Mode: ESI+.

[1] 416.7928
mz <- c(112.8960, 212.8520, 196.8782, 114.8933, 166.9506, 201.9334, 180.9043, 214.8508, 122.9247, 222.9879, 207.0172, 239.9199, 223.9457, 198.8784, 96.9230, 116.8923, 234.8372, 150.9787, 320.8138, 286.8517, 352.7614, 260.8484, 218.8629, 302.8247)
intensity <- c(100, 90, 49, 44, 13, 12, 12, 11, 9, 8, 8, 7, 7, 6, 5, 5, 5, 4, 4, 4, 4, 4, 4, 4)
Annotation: Likely inorganic or metal-containing ion. Eluted at 0.4 min.

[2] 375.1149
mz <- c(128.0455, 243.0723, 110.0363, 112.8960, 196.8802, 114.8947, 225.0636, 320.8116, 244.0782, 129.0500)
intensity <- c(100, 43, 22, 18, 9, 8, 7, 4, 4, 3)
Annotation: [M+H]+ of C13H18N4O9, probably Nc1c(C(=O)NC(CC(=O)O)C(=O)O)ncn1C1OC(CO)C(O)C1O. Eluted at 0.5 min.
Candidates for C13H18N4O9 [M+H]+, with the chance of each: Nc1c(C(=O)NC(CC(=O)O)C(=O)O)ncn1C1OC(CO)C(O)C1O: 0.72; other: 0.28
Assigned peaks: 110.0363: C4H4N3O+; 128.0455: C4H6N3O2+

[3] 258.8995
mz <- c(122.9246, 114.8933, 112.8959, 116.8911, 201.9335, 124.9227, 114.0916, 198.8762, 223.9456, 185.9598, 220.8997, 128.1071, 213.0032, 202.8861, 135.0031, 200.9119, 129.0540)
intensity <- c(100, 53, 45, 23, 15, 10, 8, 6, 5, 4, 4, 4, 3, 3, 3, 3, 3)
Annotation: Likely inorganic or metal-containing ion. Eluted at 0.4 min.

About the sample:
Source: Homo sapiens
MS platform: Q Exactive
Preparation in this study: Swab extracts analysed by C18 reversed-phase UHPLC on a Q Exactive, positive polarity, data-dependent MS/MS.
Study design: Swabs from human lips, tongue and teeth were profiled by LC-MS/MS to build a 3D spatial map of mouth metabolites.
Material: mouth swab
Method: C18 RP-UHPLC, Q Exactive, positive mode
Study: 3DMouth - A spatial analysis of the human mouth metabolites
